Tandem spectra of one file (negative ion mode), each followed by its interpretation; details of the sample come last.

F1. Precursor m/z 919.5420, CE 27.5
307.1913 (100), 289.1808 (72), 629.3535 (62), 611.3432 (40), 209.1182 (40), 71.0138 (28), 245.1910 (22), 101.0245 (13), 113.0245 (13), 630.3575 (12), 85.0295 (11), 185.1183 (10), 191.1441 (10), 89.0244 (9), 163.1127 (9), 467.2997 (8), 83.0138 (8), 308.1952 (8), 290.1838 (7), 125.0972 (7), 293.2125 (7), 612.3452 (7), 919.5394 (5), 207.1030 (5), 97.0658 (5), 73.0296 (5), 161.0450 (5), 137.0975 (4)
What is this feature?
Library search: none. No formula scored well. Small ions: 125.0972 C8H13O-, 113.0245 C5H5O3-, 101.0245 C4H5O3-, 89.0244 C3H5O3-, 85.0295 C4H5O2-, 83.0138 C4H3O2-, 71.0138 C3H3O2-.

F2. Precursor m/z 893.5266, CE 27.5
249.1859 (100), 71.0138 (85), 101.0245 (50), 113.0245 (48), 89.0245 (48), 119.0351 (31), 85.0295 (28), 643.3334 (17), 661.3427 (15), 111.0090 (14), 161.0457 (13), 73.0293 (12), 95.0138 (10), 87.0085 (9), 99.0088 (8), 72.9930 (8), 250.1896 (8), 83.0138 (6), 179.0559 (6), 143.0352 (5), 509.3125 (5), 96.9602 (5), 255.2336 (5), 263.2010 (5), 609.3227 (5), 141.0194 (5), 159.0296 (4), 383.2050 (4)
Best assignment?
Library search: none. No formula scored well. Small ions: 113.0245 C5H5O3-, 111.0090 C5H3O3-, 101.0245 C4H5O3-, 99.0088 C4H3O3-, 95.0138 C5H3O2-, 89.0245 C3H5O3-, 87.0085 C3H3O3-, 85.0295 C4H5O2-, 83.0138 C4H3O2-, 73.0293 C3H5O2-, 72.9930 C2HO3-, 71.0138 C3H3O2-. Often a marker: 113.0245 (hexuronic acid or hexose fragment), 89.0245 (lactate); isomers are possible.

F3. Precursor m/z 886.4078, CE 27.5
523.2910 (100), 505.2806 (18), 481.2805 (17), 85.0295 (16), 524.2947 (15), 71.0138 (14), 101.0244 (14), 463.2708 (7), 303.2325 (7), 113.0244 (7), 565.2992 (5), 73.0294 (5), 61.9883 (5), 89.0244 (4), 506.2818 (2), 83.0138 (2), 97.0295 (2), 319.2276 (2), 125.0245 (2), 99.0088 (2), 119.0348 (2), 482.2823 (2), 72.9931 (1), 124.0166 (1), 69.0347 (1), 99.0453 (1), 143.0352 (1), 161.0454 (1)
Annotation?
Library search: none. No formula scored well. Small ions: 113.0244 C5H5O3-, 101.0244 C4H5O3-, 85.0295 C4H5O2-, 71.0138 C3H3O2-.

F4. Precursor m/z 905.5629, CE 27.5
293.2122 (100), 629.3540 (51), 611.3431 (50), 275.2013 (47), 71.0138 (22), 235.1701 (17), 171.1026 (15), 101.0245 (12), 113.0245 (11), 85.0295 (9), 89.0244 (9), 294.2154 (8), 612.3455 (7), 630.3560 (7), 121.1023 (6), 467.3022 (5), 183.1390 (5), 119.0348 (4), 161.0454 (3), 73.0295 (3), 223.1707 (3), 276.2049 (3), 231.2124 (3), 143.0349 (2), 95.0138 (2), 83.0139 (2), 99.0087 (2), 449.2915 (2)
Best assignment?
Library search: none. No formula scored well. Small ions: 121.1023 C9H13-, 113.0245 C5H5O3-, 101.0245 C4H5O3-, 89.0244 C3H5O3-, 85.0295 C4H5O2-, 71.0138 C3H3O2-.

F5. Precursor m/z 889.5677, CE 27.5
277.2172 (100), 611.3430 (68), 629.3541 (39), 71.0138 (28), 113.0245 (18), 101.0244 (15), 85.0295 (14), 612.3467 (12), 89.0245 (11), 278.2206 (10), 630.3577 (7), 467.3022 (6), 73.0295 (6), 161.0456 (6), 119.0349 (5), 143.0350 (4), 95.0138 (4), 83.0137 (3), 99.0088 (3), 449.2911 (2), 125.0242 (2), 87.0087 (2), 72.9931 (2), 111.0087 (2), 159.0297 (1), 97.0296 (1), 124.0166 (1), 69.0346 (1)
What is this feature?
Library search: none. No formula scored well. Small ions: 113.0245 C5H5O3-, 101.0244 C4H5O3-, 89.0245 C3H5O3-, 85.0295 C4H5O2-, 73.0295 C3H5O2-, 71.0138 C3H3O2-. Often a marker: 113.0245 (hexuronic acid or hexose fragment); isomers are possible.

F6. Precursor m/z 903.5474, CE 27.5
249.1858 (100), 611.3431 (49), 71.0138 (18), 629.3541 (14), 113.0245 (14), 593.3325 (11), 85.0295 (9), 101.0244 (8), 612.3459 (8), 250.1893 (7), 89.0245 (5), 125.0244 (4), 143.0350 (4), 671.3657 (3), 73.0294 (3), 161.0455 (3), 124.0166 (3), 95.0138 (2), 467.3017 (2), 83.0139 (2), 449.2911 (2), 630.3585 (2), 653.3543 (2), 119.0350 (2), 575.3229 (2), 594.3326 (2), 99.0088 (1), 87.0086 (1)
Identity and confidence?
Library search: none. No formula scored well. Small ions: 113.0245 C5H5O3-, 101.0244 C4H5O3-, 89.0245 C3H5O3-, 85.0295 C4H5O2-, 71.0138 C3H3O2-.

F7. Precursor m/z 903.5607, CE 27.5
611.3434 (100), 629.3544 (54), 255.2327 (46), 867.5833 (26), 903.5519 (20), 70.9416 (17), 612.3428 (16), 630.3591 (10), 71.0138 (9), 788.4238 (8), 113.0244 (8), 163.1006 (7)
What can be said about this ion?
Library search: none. No formula scored well. Small ions: 113.0244 C5H5O3-, 71.0138 C3H3O2-.

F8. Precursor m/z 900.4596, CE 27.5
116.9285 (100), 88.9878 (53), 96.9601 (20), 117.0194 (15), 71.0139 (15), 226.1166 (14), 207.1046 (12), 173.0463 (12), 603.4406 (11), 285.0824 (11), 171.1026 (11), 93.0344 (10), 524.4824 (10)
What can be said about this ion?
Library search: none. No formula scored well. Small ions: 173.0463 C7H9O5-, 71.0139 C3H3O2-.

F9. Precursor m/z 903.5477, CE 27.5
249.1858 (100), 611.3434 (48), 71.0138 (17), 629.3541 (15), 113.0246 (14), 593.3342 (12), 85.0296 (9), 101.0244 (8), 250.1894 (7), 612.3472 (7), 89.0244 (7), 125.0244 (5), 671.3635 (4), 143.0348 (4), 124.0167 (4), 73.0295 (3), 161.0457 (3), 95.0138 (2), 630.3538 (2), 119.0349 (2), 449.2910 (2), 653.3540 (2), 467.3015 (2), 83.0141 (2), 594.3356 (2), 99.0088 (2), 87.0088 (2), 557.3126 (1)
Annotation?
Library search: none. No formula scored well. Small ions: 113.0246 C5H5O3-, 101.0244 C4H5O3-, 89.0244 C3H5O3-, 85.0296 C4H5O2-, 71.0138 C3H3O2-.

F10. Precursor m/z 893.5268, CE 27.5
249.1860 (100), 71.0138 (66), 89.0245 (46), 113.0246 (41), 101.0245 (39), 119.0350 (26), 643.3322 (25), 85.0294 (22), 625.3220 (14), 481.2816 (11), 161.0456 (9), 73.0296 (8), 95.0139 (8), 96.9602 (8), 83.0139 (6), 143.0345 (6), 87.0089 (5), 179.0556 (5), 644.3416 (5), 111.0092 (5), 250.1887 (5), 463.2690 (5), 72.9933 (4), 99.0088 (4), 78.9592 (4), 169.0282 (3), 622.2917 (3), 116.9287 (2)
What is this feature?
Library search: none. No formula scored well. Small ions: 113.0246 C5H5O3-, 101.0245 C4H5O3-, 95.0139 C5H3O2-, 89.0245 C3H5O3-, 87.0089 C3H3O3-, 85.0294 C4H5O2-, 83.0139 C4H3O2-, 73.0296 C3H5O2-, 71.0138 C3H3O2-. Often a marker: 113.0246 (hexuronic acid or hexose fragment), 89.0245 (lactate); isomers are possible.

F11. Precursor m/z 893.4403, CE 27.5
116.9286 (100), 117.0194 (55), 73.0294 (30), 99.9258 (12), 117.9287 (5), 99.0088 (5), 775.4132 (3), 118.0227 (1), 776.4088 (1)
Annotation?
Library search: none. No formula scored well. Small ions: 99.0088 C4H3O3-, 73.0294 C3H5O2-.

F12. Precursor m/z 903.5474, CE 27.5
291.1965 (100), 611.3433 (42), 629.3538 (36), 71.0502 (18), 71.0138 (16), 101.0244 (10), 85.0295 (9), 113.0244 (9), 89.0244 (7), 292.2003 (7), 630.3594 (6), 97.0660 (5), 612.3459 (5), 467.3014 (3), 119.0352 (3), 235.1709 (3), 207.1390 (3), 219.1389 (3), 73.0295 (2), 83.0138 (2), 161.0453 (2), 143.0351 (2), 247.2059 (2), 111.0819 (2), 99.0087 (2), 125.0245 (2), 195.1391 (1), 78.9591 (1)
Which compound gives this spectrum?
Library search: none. No formula scored well. Small ions: 113.0244 C5H5O3-, 101.0244 C4H5O3-, 97.0660 C6H9O-, 89.0244 C3H5O3-, 85.0295 C4H5O2-, 71.0502 C4H7O-, 71.0138 C3H3O2-.

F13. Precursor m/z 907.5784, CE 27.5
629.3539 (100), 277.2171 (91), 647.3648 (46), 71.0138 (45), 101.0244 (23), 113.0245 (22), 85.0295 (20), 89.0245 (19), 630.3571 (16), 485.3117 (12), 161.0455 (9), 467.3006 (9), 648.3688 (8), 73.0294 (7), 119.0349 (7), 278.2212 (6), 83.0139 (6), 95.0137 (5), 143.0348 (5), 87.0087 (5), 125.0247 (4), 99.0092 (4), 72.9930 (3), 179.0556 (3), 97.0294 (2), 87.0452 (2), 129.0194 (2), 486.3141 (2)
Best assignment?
Ion formula probably C50H83O14-.

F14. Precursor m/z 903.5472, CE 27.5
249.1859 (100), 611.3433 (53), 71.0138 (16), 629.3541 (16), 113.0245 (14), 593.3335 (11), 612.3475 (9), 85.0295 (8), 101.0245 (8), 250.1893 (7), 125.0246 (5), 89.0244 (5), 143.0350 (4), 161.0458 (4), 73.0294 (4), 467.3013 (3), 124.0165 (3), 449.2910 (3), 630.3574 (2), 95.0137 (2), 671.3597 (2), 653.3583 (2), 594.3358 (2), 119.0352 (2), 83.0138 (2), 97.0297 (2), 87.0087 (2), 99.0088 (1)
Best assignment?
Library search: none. No formula scored well. Small ions: 125.0246 C6H5O3-, 113.0245 C5H5O3-, 101.0245 C4H5O3-, 85.0295 C4H5O2-, 71.0138 C3H3O2-.

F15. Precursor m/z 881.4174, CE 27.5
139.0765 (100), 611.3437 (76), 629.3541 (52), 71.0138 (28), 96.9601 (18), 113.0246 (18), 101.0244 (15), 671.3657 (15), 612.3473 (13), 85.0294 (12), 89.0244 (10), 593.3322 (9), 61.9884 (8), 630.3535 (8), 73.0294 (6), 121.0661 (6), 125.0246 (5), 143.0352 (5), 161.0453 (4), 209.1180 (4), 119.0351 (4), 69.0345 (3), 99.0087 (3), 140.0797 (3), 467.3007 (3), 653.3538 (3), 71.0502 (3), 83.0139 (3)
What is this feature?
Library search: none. No formula scored well. Small ions: 125.0246 C6H5O3-, 121.0661 C8H9O-, 113.0246 C5H5O3-, 101.0244 C4H5O3-, 89.0244 C3H5O3-, 85.0294 C4H5O2-, 73.0294 C3H5O2-, 71.0138 C3H3O2-. Often a marker: 113.0246 (hexuronic acid or hexose fragment); isomers are possible.

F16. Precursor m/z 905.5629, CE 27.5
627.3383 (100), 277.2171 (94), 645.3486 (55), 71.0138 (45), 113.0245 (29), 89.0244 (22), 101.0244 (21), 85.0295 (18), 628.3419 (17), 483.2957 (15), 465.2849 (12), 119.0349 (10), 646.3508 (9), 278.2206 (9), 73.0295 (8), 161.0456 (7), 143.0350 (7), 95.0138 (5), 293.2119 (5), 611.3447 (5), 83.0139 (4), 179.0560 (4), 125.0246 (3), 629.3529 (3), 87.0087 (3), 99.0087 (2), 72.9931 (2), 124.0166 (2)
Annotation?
Ion formula probably C50H81O14-.
Peak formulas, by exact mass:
- 627.3383 = C32H51O12-
- 611.3447 = C32H51O11-
- 161.0456 = C6H9O5-
- 143.0350 = C6H7O4-
- 119.0349 = C4H7O4-
- 113.0245 = C5H5O3-
- 101.0244 = C4H5O3-
- 95.0138 = C5H3O2-
- 89.0244 = C3H5O3-
- 85.0295 = C4H5O2-
- 83.0139 = C4H3O2-
- 73.0295 = C3H5O2-
- 71.0138 = C3H3O2-

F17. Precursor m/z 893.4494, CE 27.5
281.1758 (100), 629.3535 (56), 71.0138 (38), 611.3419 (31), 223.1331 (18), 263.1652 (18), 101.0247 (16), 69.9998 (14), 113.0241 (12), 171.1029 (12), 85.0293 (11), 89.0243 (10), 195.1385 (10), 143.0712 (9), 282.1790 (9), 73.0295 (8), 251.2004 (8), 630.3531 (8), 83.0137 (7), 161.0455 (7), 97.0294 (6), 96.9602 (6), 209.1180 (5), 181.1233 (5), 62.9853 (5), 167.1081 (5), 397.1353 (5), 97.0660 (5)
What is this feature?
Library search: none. No formula scored well. Small ions: 171.1029 C9H15O3-, 101.0247 C4H5O3-, 97.0294 C5H5O2-, 89.0243 C3H5O3-, 85.0293 C4H5O2-, 83.0137 C4H3O2-, 73.0295 C3H5O2-, 71.0138 C3H3O2-.

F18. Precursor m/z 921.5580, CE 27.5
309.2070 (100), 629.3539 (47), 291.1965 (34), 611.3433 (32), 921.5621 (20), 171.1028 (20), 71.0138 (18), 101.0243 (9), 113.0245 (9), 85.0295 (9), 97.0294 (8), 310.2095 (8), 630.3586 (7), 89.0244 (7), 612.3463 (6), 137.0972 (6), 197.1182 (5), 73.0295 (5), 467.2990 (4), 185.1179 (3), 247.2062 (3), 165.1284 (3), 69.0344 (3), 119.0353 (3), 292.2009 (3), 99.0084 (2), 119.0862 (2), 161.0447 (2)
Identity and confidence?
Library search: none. No formula scored well. Small ions: 137.0972 C9H13O-, 113.0245 C5H5O3-, 101.0243 C4H5O3-, 97.0294 C5H5O2-, 89.0244 C3H5O3-, 85.0295 C4H5O2-, 71.0138 C3H3O2-.

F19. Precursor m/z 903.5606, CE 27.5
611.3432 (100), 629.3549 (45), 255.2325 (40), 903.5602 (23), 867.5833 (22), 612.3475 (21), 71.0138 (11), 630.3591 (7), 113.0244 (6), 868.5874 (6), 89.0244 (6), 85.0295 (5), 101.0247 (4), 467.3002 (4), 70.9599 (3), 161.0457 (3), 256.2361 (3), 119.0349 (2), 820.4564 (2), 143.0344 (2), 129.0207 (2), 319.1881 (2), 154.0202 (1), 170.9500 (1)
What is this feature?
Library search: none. No formula scored well. Small ions: 113.0244 C5H5O3-, 89.0244 C3H5O3-, 71.0138 C3H3O2-.

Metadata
Study organism: Lycium chinense
Mass spectrometer: Q Exactive
Data set: Reference metabolome of Lycium chinense, several tissues, redundant spectra removed
